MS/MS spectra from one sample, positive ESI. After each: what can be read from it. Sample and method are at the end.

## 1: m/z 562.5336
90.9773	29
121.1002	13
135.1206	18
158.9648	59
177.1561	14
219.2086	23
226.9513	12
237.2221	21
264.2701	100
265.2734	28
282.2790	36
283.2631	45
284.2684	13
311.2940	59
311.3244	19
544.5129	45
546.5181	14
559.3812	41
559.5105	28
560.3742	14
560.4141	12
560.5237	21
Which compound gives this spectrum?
Small ions: 121.1002 C9H13+. Observed at 562 s.

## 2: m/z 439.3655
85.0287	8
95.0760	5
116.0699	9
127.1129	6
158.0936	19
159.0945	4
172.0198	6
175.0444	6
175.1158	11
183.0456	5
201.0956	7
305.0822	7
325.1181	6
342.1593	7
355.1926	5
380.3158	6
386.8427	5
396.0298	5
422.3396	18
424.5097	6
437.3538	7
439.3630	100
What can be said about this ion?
Probably FA 18:1 amide of arginine, C24H46N4O3, as [M+H]+. Observed at 353 s.

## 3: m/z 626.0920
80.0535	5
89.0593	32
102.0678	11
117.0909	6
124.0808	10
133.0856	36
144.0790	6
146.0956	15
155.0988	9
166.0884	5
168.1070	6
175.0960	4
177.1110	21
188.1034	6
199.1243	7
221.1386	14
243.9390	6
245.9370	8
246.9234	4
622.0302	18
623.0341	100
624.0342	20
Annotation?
Small ions: 146.0956 C10H12N+, 89.0593 C4H9O2+. Observed at 265 s.

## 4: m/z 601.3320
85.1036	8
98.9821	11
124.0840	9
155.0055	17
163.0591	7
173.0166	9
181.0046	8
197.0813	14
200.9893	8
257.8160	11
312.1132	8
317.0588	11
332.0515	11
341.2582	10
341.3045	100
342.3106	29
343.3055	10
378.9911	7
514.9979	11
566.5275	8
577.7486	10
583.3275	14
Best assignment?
Probably LPI 18:0, C27H53O12P, as [M+H]+. Observed at 320 s.
Peak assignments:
- 163.0591 C6H11O5+
- 181.0046 C8H6O3P+
- 197.0813 C10H13O4+
- 341.3045 C21H41O3+

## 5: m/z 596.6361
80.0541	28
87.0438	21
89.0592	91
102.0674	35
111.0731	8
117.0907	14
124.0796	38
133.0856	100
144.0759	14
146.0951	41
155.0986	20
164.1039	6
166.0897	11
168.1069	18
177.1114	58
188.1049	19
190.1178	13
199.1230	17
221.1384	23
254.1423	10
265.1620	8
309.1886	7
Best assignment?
Small ions: 144.0759 C5H10N3O2+, 89.0592 C4H9O2+, 87.0438 C4H7O2+. Observed at 264 s.

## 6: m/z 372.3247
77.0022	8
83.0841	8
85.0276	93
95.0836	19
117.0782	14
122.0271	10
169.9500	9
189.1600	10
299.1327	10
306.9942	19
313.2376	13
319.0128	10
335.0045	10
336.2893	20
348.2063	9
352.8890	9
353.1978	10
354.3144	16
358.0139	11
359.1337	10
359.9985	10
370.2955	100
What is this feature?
Precursor loses H2O to 354.3144. Small ions: 85.0276 C4H5O2+. Observed at 338 s.

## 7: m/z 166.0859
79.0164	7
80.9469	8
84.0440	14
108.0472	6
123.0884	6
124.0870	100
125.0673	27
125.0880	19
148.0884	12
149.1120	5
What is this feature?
Likely formula C9H11NO2 ([M+H]+, ion C9H12NO2+). This scan alone may not settle the call. Observed at 630 s.
Peak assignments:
- 84.0440 C4H6NO+ (loss of C5H6O)
Possible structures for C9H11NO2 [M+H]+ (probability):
- Methacetin, COc1ccc(NC(C)=O)cc1, p=33%
- Phenylalanine, NC(Cc1ccccc1)C(=O)O, p=3%
- not listed, p=64%

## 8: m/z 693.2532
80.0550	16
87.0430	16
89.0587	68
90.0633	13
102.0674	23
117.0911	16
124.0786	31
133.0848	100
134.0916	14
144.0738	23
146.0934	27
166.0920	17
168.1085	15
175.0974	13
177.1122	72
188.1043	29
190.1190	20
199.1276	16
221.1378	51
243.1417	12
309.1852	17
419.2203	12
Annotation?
Small ions: 89.0587 C4H9O2+, 87.0430 C4H7O2+. Observed at 264 s.

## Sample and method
Source: Homo sapiens
Instrument: impact
Preparation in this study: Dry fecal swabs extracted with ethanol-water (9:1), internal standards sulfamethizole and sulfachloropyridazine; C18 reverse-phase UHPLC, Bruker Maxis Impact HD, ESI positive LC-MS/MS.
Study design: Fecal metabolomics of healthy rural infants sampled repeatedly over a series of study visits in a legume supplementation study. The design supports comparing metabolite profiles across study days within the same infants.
Sample metadata: extract: ethanol-water (9:1); method: C18 reverse phase, ESI positive, Maxis Impact HD; material: feces; time: day 2; clinical group: healthy
Project: Malawi Legume Study
